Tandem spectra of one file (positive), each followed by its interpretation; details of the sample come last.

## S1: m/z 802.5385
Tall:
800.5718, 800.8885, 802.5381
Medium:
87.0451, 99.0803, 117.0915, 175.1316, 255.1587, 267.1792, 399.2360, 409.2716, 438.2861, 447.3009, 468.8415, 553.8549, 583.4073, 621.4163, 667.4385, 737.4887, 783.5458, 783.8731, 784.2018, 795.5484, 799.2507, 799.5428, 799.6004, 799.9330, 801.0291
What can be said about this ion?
Small ions: 117.0915 C6H13O2+, 99.0803 C6H11O+. Eluted at 610 s.

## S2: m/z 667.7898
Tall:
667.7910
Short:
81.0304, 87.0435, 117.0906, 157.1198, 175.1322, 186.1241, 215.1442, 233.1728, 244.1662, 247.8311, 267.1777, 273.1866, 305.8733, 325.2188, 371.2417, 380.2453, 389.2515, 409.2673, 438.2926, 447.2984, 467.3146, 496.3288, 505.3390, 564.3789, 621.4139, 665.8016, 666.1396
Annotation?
Reads as inorganic or metal-containing ion. A better scan would help confirm this. Confidence 0.78. Eluted at 601 s.

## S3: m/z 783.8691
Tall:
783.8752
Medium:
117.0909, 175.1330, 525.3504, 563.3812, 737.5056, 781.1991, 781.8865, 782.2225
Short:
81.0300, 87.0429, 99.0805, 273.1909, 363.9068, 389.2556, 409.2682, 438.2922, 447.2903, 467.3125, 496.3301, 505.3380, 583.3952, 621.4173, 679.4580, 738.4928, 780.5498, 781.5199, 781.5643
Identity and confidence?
Small ions: 117.0909 C6H13O2+, 99.0805 C6H11O+. Eluted at 591 s.

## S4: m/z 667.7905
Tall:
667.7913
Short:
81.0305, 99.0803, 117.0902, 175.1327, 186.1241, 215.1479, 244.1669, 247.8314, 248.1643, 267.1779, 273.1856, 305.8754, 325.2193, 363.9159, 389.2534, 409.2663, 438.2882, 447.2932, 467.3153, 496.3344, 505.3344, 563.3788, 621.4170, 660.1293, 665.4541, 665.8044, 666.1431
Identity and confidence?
Reads as inorganic or metal-containing ion. A better scan would help confirm this. Confidence 0.78. Eluted at 603 s.

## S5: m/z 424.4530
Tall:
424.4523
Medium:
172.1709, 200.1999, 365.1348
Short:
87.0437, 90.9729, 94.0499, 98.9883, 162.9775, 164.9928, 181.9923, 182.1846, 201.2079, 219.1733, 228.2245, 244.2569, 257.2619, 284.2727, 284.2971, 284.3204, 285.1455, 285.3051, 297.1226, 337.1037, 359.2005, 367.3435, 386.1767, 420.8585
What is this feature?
Tentative composition C28H58NO+. A better scan would help confirm this. Eluted at 598 s.

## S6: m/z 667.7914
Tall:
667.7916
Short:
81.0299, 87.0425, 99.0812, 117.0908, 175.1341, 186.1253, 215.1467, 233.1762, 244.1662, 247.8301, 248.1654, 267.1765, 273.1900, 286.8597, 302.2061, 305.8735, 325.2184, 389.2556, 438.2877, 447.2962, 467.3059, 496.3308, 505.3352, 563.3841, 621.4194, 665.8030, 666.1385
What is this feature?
Reads as inorganic or metal-containing ion. A better scan would help confirm this. Confidence 0.78. Eluted at 602 s.

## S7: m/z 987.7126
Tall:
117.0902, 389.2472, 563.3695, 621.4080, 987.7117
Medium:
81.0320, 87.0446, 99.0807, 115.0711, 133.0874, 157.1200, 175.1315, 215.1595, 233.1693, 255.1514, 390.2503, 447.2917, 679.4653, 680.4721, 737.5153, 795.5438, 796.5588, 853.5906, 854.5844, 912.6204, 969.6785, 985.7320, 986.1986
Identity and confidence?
Small ions: 99.0807 C6H11O+, 87.0446 C4H7O2+. Eluted at 598 s.

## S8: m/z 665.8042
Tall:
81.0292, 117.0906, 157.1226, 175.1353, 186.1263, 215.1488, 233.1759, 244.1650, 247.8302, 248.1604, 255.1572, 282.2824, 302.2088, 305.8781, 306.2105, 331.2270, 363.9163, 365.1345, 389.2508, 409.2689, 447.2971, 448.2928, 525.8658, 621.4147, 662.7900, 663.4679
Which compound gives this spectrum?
Reads as inorganic or metal-containing ion. A better scan would help confirm this. Confidence 0.74. Eluted at 597 s.

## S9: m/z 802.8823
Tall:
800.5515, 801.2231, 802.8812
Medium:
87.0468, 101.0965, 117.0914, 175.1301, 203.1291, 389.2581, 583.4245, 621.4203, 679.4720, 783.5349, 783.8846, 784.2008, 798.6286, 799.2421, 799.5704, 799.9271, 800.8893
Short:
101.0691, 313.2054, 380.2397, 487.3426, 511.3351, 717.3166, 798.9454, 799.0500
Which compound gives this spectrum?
Small ions: 117.0914 C6H13O2+, 101.0965 C6H13O+. Eluted at 608 s.

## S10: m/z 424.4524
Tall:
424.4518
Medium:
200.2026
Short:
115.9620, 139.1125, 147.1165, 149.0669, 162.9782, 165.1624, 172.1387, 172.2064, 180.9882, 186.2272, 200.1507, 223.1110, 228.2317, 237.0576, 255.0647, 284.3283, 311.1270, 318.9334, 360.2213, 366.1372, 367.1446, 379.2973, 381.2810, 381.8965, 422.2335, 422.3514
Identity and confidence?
Tentative composition C28H58NO+. A better scan would help confirm this. Eluted at 596 s.

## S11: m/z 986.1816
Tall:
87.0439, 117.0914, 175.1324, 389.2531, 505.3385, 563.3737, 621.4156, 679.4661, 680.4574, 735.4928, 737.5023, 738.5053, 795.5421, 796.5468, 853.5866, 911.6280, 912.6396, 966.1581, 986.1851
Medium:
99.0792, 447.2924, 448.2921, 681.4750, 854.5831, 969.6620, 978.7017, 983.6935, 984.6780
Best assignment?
Small ions: 117.0914 C6H13O2+, 87.0439 C4H7O2+. Eluted at 601 s.

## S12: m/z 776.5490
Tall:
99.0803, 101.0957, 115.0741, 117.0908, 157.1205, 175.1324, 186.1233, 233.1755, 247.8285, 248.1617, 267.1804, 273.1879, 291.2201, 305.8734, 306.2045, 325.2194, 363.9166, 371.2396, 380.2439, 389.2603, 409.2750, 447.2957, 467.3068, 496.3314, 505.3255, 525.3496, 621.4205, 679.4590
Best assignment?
Small ions: 117.0908 C6H13O2+, 99.0803 C6H11O+. Eluted at 590 s.

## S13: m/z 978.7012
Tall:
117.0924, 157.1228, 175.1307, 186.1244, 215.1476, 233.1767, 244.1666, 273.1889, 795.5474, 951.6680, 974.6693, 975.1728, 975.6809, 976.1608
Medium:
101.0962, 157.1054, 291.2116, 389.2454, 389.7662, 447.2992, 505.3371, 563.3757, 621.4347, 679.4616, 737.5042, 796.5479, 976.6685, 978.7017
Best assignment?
Small ions: 157.1228 C9H17O2+, 101.0962 C6H13O+. Eluted at 601 s.

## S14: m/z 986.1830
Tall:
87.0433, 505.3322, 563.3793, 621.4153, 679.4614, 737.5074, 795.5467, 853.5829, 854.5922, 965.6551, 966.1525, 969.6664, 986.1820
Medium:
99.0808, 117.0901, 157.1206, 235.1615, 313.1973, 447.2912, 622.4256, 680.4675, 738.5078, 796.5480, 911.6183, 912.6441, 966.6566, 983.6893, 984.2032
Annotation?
Small ions: 99.0808 C6H11O+, 87.0433 C4H7O2+. Eluted at 604 s.

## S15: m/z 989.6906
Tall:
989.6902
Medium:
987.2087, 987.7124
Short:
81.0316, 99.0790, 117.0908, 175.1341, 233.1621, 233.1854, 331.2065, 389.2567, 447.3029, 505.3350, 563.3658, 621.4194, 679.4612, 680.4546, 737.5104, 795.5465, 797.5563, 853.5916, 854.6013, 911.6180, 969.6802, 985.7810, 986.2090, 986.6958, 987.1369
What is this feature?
Neutral losses: HF to 969.6802. Small ions: 117.0908 C6H13O2+. Eluted at 597 s.

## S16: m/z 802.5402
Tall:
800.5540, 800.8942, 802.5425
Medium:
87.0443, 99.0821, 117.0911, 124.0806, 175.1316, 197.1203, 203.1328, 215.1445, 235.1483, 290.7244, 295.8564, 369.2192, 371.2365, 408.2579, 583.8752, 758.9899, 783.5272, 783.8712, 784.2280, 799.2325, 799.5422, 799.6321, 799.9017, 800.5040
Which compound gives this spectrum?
Small ions: 117.0911 C6H13O2+, 87.0443 C4H7O2+. Eluted at 607 s.

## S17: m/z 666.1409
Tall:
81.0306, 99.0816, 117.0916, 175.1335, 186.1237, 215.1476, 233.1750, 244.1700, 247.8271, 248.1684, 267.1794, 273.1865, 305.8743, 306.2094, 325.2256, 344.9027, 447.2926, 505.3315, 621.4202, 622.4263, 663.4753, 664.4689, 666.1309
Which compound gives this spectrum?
Reads as inorganic or metal-containing ion. A better scan would help confirm this. Confidence 0.78. Eluted at 597 s.

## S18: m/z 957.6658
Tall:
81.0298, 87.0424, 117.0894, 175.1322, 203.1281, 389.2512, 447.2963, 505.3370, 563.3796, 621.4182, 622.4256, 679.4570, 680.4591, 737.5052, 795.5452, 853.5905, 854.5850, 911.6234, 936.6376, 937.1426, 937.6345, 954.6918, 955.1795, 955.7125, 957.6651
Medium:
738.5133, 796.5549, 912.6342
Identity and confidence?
Neutral losses: C2H6O to 911.6234. Eluted at 592 s.

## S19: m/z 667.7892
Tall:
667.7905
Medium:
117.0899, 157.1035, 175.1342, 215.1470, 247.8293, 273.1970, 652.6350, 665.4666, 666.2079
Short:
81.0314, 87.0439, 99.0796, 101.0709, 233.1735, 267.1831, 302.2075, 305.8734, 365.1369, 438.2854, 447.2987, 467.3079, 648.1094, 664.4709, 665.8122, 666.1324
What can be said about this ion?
Reads as inorganic or metal-containing ion. A better scan would help confirm this. Confidence 0.78. Eluted at 596 s.

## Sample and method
Organism or sample type: Homo sapiens
MS platform: maXis
Material: feces
Title: Danone fermentation study
Accession: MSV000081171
